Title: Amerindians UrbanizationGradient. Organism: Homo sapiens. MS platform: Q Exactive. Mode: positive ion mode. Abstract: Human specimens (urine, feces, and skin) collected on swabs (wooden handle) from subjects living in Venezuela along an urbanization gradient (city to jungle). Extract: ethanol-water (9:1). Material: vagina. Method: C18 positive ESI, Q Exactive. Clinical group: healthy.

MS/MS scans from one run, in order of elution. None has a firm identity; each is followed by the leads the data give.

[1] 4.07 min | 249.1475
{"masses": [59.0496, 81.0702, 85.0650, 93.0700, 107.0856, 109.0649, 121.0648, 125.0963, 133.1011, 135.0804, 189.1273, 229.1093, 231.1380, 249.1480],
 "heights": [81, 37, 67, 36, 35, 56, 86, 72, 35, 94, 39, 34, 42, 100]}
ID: Ion C15H21O3+, likely [M+H]+ of C15H20O3; structure open. A better scan would help confirm this. Estimated probability 0.78.
Assigned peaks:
249.1480 C15H21O3+ (precursor)
231.1380 C15H19O2+ (loss of H2O)
189.1273 C13H17O+ (loss of C2H4O2)
135.0804 C9H11O+
121.0648 C8H9O+
109.0649 C7H9O+
107.0856 C8H11+
93.0700 C7H9+
85.0650 C5H9O+
81.0702 C6H9+
59.0496 C3H7O+

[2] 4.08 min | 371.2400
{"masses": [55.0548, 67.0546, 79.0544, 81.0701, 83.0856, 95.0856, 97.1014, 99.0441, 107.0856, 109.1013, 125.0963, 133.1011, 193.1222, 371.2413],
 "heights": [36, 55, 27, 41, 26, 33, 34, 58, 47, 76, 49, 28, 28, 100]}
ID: Best ion formula, uncertain: C18H36NaO6+. Another ion of the same compound would help confirm this. Estimated probability 0.70.
Assigned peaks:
371.2413 C18H36NaO6+ (precursor)
193.1222 C12H17O2+
109.1013 C8H13+
107.0856 C8H11+
99.0441 C5H7O2+
97.1014 C7H13+
95.0856 C7H11+
83.0856 C6H11+
81.0701 C6H9+
79.0544 C6H7+
67.0546 C5H7+
55.0548 C4H7+

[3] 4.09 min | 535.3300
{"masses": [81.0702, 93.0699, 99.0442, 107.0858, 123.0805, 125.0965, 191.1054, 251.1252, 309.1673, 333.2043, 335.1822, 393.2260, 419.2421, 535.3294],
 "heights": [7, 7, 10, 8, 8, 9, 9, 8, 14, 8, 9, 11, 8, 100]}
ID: By mass alone: 107.0858 C8H11+, 93.0699 C7H9+, 81.0702 C6H9+. Formula: undetermined. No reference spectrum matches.

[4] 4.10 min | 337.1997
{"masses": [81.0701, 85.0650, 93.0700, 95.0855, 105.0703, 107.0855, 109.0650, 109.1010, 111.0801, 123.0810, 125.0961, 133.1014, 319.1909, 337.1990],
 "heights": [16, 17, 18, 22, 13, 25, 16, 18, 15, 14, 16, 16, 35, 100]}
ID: The ion is C19H29O5+. A better scan would help confirm this. Estimated probability 0.91.
Assigned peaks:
337.1990 C19H29O5+ (precursor)
319.1909 C19H27O4+ (loss of H2O)
111.0801 C7H11O+
109.1010 C8H13+
109.0650 C7H9O+
107.0855 C8H11+
105.0703 C8H9+
95.0855 C7H11+
93.0700 C7H9+
85.0650 C5H9O+
81.0701 C6H9+

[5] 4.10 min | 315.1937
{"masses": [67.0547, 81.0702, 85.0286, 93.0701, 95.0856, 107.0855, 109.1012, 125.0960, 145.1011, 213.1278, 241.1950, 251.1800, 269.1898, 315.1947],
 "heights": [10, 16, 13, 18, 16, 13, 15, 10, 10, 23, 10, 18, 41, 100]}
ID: The ion is C18H28NaO3+. Another ion of the same compound would help confirm this. Estimated probability 0.95.
Assigned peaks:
315.1947 C18H28NaO3+ (precursor)
241.1950 C18H25+ (loss of H3NaO3)
213.1278 C15H17O+
145.1011 C11H13+
109.1012 C8H13+
107.0855 C8H11+
95.0856 C7H11+
93.0701 C7H9+
85.0286 C4H5O2+
81.0702 C6H9+
67.0547 C5H7+

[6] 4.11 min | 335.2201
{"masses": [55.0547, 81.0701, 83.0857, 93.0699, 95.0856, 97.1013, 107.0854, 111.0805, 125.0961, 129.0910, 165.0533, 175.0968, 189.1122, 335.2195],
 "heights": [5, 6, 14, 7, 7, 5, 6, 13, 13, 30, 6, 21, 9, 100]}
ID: Tentative formulas, best first: C20H31O4+ (score 0.87, explains 96%); C18H32NaO4+ (score 0.11, explains 100%). If C20H31O4+: main product ions: 189.1122 C9H17O4+, 175.0968 C8H15O4+, 129.0910 C7H13O2+, 111.0805 C7H11O+, 107.0854 C8H11+, 97.1013 C7H13+, 95.0856 C7H11+, 93.0699 C7H9+, 83.0857 C6H11+, 81.0701 C6H9+, 55.0547 C4H7+. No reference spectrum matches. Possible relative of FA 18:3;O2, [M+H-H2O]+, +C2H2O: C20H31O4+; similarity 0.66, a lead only.

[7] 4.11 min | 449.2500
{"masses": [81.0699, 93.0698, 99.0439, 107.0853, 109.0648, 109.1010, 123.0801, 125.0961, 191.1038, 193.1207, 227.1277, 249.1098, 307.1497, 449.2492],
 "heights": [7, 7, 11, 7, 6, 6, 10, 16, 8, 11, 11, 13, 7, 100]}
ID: Ion C23H38NaO7+, likely [M+Na]+ of C23H38O7; structure open. A better scan would help confirm this. Estimated probability 0.70.
Assigned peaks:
449.2492 C23H38NaO7+ (precursor)
249.1098 C12H18NaO4+
227.1277 C12H19O4+
193.1207 C10H18NaO2+
191.1038 C10H16NaO2+
109.1010 C8H13+
109.0648 C7H9O+
107.0853 C8H11+
99.0439 C5H7O2+
93.0698 C7H9+
81.0699 C6H9+

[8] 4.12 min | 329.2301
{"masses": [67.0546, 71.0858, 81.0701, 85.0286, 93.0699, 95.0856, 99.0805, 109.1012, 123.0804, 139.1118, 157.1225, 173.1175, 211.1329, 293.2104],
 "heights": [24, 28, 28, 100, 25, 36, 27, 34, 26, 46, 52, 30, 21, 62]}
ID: Ion C18H33O5+, likely [M+H]+ of C18H32O5; structure open. Estimated probability 0.81.
Assigned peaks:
293.2104 C18H29O3+ (loss of 2 H2O)
211.1329 C12H19O3+
173.1175 C9H17O3+
157.1225 C9H17O2+
139.1118 C9H15O+
109.1012 C8H13+
99.0805 C6H11O+
95.0856 C7H11+
93.0699 C7H9+
85.0286 C4H5O2+
81.0701 C6H9+
71.0858 C5H11+
67.0546 C5H7+

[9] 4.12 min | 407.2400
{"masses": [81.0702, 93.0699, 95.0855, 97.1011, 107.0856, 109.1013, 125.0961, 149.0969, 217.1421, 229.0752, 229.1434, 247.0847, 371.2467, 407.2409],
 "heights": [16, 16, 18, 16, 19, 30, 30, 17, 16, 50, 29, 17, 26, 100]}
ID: Best ion formula, uncertain: C21H36NaO6+. Another ion of the same compound would help confirm this. Estimated probability 0.72.
Assigned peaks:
407.2409 C21H36NaO6+ (precursor)
229.1434 C12H21O4+
149.0969 C10H13O+
109.1013 C8H13+
107.0856 C8H11+
97.1011 C7H13+
95.0855 C7H11+
93.0699 C7H9+
81.0702 C6H9+

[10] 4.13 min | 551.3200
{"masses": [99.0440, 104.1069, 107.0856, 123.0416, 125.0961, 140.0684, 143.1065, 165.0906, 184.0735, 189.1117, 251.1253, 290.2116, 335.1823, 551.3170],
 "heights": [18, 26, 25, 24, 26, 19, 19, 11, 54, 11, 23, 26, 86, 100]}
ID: By mass alone: 107.0856 C8H11+, 104.1069 C5H14NO+. Possible markers: 104.1069 (choline). Formula: undetermined. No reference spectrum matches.

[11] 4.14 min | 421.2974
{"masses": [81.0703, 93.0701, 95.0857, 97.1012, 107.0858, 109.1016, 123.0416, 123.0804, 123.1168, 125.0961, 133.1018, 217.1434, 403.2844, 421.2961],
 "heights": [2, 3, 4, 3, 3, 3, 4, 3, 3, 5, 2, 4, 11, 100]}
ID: Tentative formulas, best first: C25H41O5+ (score 0.78, explains 95%). If C25H41O5+: main product ions: 403.2844 C25H39O4+, 217.1434 C11H21O4+, 123.1168 C9H15+, 109.1016 C8H13+, 107.0858 C8H11+, 97.1012 C7H13+, 95.0857 C7H11+, 93.0701 C7H9+, 81.0703 C6H9+. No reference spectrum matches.

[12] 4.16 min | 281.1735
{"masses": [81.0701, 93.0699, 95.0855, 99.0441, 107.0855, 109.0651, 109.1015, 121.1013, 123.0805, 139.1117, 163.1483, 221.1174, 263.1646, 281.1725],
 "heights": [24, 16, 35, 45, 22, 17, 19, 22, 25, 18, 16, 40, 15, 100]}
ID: Tentative formulas, best first: C16H25O4+ (score 0.83, explains 96%). If right, neutral C16H24O4, [M+H]+. If C16H25O4+: main product ions: 263.1646 C16H23O3+, 221.1174 C13H17O3+, 163.1483 C12H19+, 139.1117 C9H15O+, 109.1015 C8H13+, 109.0651 C7H9O+, 107.0855 C8H11+, 99.0441 C5H7O2+, 95.0855 C7H11+, 93.0699 C7H9+, 81.0701 C6H9+. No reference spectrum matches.

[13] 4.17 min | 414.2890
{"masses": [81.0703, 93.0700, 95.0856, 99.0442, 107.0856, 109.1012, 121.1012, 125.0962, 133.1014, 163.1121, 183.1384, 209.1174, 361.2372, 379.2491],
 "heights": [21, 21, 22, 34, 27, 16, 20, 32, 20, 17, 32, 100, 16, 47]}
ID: By mass alone: 163.1121 C11H15O+, 109.1012 C8H13+, 107.0856 C8H11+, 95.0856 C7H11+, 93.0700 C7H9+, 81.0703 C6H9+. Formula: undetermined. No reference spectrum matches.

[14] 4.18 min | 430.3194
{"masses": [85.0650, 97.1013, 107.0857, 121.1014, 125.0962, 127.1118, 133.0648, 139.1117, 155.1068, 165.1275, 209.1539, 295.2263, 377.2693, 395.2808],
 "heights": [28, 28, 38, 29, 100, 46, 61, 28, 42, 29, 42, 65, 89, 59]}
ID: Ion C23H44NO6+, likely [M+NH4]+ of C23H40O6; structure open. Estimated probability 0.88.
Assigned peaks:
395.2808 C23H39O5+ (loss of H2O + NH3)
377.2693 C23H37O4+ (loss of 2 H2O + NH3)
295.2263 C18H31O3+
209.1539 C13H21O2+
165.1275 C11H17O+
155.1068 C9H15O2+
139.1117 C9H15O+
133.0648 C9H9O+
127.1118 C8H15O+
107.0857 C8H11+
97.1013 C7H13+
85.0650 C5H9O+

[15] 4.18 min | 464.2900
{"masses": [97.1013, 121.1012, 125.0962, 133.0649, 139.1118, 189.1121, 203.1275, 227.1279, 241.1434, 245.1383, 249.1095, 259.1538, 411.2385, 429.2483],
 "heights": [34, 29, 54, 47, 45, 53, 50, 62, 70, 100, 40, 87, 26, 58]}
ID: By mass alone: 97.1013 C7H13+. Formula: undetermined. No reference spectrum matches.
